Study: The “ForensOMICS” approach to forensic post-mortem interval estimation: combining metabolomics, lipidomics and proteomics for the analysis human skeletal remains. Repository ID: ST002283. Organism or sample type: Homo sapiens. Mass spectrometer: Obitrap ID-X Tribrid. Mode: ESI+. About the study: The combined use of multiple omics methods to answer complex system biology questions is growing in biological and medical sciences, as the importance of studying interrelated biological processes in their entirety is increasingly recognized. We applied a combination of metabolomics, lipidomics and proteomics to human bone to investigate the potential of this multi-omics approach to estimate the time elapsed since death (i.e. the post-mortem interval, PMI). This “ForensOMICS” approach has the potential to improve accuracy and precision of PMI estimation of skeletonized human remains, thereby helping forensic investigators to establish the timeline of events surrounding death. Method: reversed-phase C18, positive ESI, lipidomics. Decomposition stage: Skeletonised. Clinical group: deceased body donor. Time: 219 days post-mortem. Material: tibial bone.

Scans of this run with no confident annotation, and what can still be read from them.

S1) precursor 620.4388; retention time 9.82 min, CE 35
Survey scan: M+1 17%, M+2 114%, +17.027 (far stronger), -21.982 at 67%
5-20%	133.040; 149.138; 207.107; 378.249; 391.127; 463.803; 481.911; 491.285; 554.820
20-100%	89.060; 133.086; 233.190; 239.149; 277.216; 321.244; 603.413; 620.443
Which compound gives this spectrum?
Precursor loses NH3 to 603.413. Fragments with one fitting formula: 89.060 C4H9O2+. Possible markers: 89.060 (polyethylene glycol unit).

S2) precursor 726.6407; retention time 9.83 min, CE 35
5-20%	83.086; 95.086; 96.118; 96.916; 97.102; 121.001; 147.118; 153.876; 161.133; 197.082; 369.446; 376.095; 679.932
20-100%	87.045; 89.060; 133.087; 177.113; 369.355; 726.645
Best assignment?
Fragments with one fitting formula: 161.133 C12H17+, 97.102 C7H13+, 95.086 C7H11+, 89.060 C4H9O2+, 87.045 C4H7O2+, 83.086 C6H11+. Possible markers: 89.060 (polyethylene glycol unit). The spectrum may be mixed.

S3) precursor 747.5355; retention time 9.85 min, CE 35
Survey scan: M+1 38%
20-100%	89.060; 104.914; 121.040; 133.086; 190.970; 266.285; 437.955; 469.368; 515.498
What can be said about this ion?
Fragments with one fitting formula: 89.060 C4H9O2+. Possible markers: 89.060 (polyethylene glycol unit).

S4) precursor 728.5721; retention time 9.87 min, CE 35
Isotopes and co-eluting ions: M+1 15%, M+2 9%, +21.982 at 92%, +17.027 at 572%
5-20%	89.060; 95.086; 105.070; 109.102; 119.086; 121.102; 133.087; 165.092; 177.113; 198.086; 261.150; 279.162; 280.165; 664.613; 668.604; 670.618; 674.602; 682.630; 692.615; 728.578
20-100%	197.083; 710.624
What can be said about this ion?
Fragments with one fitting formula: 121.102 C9H13+, 119.086 C9H11+, 105.070 C8H9+, 89.060 C4H9O2+. Possible markers: 89.060 (polyethylene glycol unit).

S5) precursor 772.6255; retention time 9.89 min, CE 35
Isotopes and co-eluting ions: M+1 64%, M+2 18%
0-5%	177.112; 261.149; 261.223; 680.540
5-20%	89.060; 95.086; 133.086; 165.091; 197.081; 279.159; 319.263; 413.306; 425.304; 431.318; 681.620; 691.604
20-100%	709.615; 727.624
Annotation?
Fragments with one fitting formula: 95.086 C7H11+, 89.060 C4H9O2+.

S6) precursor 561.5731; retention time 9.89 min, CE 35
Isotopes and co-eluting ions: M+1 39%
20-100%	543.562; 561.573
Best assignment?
Tentative composition C37H73N2O+. A better scan would help confirm this. Estimated probability 0.87.
Peak formulas, by exact mass: m/z 561.573 precursor; m/z 543.562 C37H71N2+ (loss of H2O)

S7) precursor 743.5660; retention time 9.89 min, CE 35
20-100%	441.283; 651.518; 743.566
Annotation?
Ranked ion formulas (unconfirmed): C40H80NaO10+ (95% of fragment height).

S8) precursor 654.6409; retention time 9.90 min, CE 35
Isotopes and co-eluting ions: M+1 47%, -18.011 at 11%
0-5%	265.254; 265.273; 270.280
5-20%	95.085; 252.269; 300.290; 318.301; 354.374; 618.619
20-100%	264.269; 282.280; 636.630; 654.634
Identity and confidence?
Probably Cer 41:0;O3, C41H83NO4, as [M+H]+. Estimated probability 0.76.
Peak formulas, by exact mass: m/z 654.634 precursor; m/z 636.630 C41H82NO3+ (loss of H2O); m/z 618.619 C41H80NO2+ (loss of 2 H2O); m/z 354.374 C23H48NO+; m/z 318.301 C18H40NO3+; m/z 300.290 C18H38NO2+; m/z 282.280 C18H36NO+; m/z 270.280 C17H36NO+; m/z 265.254 C18H33O+; m/z 264.269 C18H34N+; m/z 252.269 C17H34N+; m/z 95.085 C7H11+
